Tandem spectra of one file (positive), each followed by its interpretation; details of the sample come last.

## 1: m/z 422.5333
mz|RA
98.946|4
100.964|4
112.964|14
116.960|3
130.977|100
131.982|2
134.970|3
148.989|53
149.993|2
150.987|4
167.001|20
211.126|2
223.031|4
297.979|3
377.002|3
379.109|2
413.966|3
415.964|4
Reads as inorganic or metal-containing ion. (p = 0.80). RT 226 s.

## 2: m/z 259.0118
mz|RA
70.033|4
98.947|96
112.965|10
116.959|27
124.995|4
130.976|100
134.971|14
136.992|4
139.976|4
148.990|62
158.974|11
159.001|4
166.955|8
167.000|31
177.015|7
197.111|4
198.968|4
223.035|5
Reads as inorganic or metal-containing ion. (p = 0.80). RT 214 s.

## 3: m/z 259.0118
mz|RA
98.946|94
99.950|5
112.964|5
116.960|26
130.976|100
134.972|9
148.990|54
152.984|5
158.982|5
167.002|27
Reads as inorganic or metal-containing ion. (p = 0.80). RT 248 s.

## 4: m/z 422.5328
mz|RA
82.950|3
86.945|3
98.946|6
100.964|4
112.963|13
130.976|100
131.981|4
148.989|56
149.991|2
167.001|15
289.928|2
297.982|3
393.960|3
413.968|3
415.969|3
Reads as inorganic or metal-containing ion. (p = 0.80). RT 228 s.

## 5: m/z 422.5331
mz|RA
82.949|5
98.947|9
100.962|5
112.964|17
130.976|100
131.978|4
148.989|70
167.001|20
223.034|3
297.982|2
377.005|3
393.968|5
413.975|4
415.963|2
Reads as inorganic or metal-containing ion. (p = 0.80). RT 221 s.

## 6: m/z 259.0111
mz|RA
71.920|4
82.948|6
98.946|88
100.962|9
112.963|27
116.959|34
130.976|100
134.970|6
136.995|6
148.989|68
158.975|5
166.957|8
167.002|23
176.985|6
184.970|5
Reads as inorganic or metal-containing ion. (p = 0.80). RT 229 s.

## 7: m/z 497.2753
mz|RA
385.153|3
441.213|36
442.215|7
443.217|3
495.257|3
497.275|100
Ion formula probably C26H34N8NaO+. A better scan would help confirm this. (p = 0.78). RT 337 s.
Peak formulas, by exact mass: 497.275 precursor; 441.213 C22H26N8NaO+ loss of C4H8

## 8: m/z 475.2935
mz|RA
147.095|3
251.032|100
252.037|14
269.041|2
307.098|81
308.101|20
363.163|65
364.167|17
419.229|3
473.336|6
Ion formula probably C26H35N8O+. Another ion of the same compound would help confirm this. Much of the strong signal is not assigned to this ion. RT 336 s.

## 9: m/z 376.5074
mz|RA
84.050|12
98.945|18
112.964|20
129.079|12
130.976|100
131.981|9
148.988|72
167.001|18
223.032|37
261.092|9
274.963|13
Reads as inorganic or metal-containing ion. (p = 0.80). RT 223 s.

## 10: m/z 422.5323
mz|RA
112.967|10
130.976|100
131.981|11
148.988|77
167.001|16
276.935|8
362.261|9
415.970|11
Reads as inorganic or metal-containing ion. (p = 0.80). RT 306 s.

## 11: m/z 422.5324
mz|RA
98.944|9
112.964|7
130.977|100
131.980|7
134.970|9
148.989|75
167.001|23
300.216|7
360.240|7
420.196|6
Reads as inorganic or metal-containing ion. (p = 0.80). RT 305 s.

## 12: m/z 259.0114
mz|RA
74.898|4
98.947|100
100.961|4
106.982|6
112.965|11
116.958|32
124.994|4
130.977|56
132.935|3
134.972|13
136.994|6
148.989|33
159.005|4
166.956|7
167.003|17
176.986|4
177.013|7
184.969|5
Reads as inorganic or metal-containing ion. (p = 0.80). RT 194 s.

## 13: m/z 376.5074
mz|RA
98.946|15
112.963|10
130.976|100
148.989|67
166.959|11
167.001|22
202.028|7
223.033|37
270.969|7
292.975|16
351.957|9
Reads as inorganic or metal-containing ion. (p = 0.80). RT 221 s.

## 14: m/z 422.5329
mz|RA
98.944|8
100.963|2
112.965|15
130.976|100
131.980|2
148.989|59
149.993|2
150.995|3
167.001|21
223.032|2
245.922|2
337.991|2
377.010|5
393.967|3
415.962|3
Reads as inorganic or metal-containing ion. (p = 0.80). RT 259 s.

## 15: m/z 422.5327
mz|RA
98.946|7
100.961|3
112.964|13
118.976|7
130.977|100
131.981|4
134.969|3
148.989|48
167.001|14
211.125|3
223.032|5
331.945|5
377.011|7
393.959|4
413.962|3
Reads as inorganic or metal-containing ion. (p = 0.80). RT 266 s.

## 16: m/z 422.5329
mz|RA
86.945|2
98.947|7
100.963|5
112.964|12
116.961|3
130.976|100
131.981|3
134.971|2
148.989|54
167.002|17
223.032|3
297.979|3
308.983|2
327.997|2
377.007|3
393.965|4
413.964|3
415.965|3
Reads as inorganic or metal-containing ion. (p = 0.80). RT 223 s.

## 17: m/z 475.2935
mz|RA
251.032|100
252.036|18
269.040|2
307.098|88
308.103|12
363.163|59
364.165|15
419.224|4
Ion formula probably C26H35N8O+. Another ion of the same compound would help confirm this. Much of the strong signal is not assigned to this ion. RT 337 s.

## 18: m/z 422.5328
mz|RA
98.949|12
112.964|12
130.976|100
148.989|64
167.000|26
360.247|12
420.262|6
Reads as inorganic or metal-containing ion. (p = 0.80). RT 300 s.

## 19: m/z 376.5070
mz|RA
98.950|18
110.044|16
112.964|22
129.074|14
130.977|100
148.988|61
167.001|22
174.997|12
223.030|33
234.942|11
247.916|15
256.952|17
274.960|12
Reads as inorganic or metal-containing ion. A better scan would help confirm this. (p = 0.78). RT 224 s.

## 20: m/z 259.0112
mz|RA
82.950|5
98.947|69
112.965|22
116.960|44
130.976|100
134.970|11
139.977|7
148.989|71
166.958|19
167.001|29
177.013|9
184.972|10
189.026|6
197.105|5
Reads as inorganic or metal-containing ion. A better scan would help confirm this. (p = 0.78). RT 250 s.

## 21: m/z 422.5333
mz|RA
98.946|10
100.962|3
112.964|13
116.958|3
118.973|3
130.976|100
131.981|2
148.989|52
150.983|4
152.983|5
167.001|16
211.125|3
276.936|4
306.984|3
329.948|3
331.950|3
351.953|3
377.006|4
Reads as inorganic or metal-containing ion. (p = 0.80). RT 264 s.

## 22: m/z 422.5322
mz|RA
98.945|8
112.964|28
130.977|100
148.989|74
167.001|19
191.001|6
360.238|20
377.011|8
Reads as inorganic or metal-containing ion. (p = 0.80). RT 301 s.

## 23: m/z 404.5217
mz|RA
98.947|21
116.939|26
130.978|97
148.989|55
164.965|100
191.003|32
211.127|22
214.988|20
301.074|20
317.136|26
Reads as inorganic or metal-containing ion. A better scan would help confirm this. (p = 0.78). RT 201 s.

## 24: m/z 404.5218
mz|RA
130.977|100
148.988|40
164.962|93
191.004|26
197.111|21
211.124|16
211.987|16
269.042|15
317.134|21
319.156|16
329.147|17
Reads as inorganic or metal-containing ion. A better scan would help confirm this. (p = 0.77). RT 192 s.

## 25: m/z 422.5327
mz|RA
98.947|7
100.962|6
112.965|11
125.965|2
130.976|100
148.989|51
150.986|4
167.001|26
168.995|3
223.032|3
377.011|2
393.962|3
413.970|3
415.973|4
Reads as inorganic or metal-containing ion. (p = 0.80). RT 262 s.

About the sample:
Species named by the depositors: Skin microbe isolates
Mass spectrometer: impact HD
This injection: medium: TSB; extract: SPE HLB, 100% MeOH elution; setting: human skin isolate; material: culture extract of skin isolate
Project: Human Skin Microbiome Isolates
